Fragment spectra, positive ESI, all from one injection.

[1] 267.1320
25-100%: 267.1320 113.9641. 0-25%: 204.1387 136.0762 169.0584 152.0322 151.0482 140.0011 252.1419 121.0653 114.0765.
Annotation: The ion is C11H20N2NaO4+. This ion alone may not settle the call. Eluted at 2.4 min.

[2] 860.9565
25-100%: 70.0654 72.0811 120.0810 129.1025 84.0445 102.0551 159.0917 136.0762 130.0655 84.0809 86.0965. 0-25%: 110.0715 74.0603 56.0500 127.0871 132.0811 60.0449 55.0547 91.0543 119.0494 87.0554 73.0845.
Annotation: Small ions: 159.0917 C10H11N2+, 136.0762 C8H10NO+, 132.0811 C9H10N+, 130.0655 C9H8N+, 129.1025 C6H13N2O+, 127.0871 C6H11N2O+, 120.0810 C8H10N+, 110.0715 C5H8N3+, 102.0551 C4H8NO2+, 91.0543 C7H7+, 86.0965 C5H12N+, 84.0809 C5H10N+, 84.0445 C4H6NO+, 74.0603 C3H8NO+, 72.0811 C4H10N+, 70.0654 C4H8N+, 60.0449 C2H6NO+, 56.0500 C3H6N+, 55.0547 C4H7+. Eluted at 3.8 min.

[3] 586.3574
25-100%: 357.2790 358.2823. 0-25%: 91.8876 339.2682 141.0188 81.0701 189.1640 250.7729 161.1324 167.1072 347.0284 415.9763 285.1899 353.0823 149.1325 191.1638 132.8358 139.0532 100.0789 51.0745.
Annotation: Tentatively chenodeoxycholoyl-24-O-(beta-glucuronate), CC(CCC(=O)OC1OC(C(=O)O)C(O)C(O)C1O)C1CCC2C3C(O)CC4CC(O)CCC4(C)C3CCC12C or a related isomer (C30H48O10, [M+NH4]+). (p = 0.51). Eluted at 4.3 min.
Peaks: m/z 357.2790 C24H37O2+; m/z 191.1638 C10H23O3+; m/z 189.1640 C14H21+; m/z 167.1072 C10H15O2+; m/z 161.1324 C12H17+; m/z 149.1325 C11H17+; m/z 141.0188 C6H5O4+; m/z 81.0701 C6H9+
Ranked candidates for C30H48O10 [M+NH4]+: 23% chenodeoxycholoyl-24-O-(beta-glucuronate), CC(CCC(=O)OC1OC(C(=O)O)C(O)C(O)C1O)C1CCC2C3C(O)CC4CC(O)CCC4(C)C3CCC12C; 9% hyodeoxycholate 6-O-(beta-glucuronate), CC(CCC(=O)O)C1CCC2C3CC(OC4OC(C(=O)O)C(O)C(O)C4O)C4CC(O)CCC4(C)C3CCC12C; 7% CC(CCC(=O)O)C1CCC2C3C(O)CC4CC(OC5OC(C(=O)O)C(O)C(O)C5O)CCC4(C)C3CCC12C; 5% deoxycholic acid 3-glucuronide, CC(CCC(=O)O)C1CCC2C3CCC4CC(OC5OC(C(=O)O)C(O)C(O)C5O)CCC4(C)C3CC(O)C12C; 4% deoxycholoyl-24-O-(beta-glucuronate), CC(CCC(=O)OC1OC(C(=O)O)C(O)C(O)C1O)C1CCC2C3CCC4CC(O)CCC4(C)C3CC(O)C12C; 52% not listed

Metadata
Sample origin: Homo sapiens
Mass spectrometer: Q Exactive
Study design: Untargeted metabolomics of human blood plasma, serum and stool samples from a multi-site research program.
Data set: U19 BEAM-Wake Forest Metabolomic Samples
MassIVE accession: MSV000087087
